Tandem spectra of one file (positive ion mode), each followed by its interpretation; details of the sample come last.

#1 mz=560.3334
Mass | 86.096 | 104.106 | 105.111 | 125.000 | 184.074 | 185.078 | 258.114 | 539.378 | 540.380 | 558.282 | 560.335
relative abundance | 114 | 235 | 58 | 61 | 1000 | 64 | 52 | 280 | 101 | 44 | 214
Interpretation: Ion C28H51NO8P+, likely [M+H]+ of C28H50NO8P; structure open. tR 5.6 min.
Fragment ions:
- 86.096 C5H12N+
- 104.106 C5H14NO+
- 125.000 C2H6O4P+
- 184.074 C5H15NO4P+
- 258.114 C15H16NO3+
- 560.335 C28H51NO8P+ precursor

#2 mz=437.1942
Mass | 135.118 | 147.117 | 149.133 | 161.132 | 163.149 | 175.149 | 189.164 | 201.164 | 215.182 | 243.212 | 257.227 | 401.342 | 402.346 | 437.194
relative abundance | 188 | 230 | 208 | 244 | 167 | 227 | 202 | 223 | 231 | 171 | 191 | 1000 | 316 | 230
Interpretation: Best ion formula, uncertain: C24H30NaO6+. Another ion of the same compound would help confirm this. tR 6.4 min.
Fragment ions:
- 135.118 C10H15+
- 147.117 C11H15+
- 149.133 C11H17+
- 161.132 C12H17+
- 175.149 C13H19+
- 189.164 C14H21+
- 201.164 C15H21+
- 243.212 C18H27+ (C6H3NaO6 lost)
- 437.194 C24H30NaO6+ precursor

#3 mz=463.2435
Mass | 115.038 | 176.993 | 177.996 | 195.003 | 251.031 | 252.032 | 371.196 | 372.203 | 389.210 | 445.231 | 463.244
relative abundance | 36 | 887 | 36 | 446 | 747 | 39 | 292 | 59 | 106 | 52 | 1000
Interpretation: A weak lead: LPG O-14:1, C20H41O8P, [M+Na]+. tR 6.7 min.
Fragment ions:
- 115.038 C3H8NaO3+
- 176.993 C3H7NaO5P+
- 195.003 C3H9NaO6P+
- 389.210 C19H34O6P+ (CH7NaO2 lost)
- 445.231 C20H39NaO7P+ (H2O lost)
- 463.244 C20H41NaO8P+ precursor

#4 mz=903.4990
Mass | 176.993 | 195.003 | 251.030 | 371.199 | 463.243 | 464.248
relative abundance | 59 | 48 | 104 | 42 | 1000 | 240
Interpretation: A weak lead: LPG O-14:1, C20H41O8P, [2M+Na]+. Another ion of the same compound would help confirm this. tR 6.8 min.
Fragment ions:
- 176.993 C3H7NaO5P+
- 195.003 C3H9NaO6P+

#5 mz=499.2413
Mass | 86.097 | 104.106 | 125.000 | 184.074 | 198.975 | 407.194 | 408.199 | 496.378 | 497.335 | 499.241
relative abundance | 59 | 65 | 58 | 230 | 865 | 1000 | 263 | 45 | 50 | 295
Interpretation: By mass alone: 104.106 C5H14NO+, 86.097 C5H12N+. tR 7.1 min.

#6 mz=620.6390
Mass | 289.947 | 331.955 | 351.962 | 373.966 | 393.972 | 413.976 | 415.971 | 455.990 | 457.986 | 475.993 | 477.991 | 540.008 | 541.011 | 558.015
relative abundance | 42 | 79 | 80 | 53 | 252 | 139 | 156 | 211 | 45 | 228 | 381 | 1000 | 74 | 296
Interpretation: Reads as inorganic or metal-containing ion. A better scan would help confirm this. tR 9.7 min.

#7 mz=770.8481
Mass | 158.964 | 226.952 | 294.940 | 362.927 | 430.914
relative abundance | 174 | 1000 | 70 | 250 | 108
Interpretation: Probably not a sample metabolite as such: salt cluster ion, C11H7O18F6Na10+. A better scan would help confirm this. tR 11.9 min.

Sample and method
Species: Kyphosus hawaiiensis
Instrument: maXis
Preparation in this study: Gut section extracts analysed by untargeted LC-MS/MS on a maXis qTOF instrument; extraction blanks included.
Sample metadata: treatment: Sargassum diet; setting: farmed; material: gut (foregut or midgut)
Dataset: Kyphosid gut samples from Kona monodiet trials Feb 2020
Tags: fish, seaweed, digestion, metabolomics
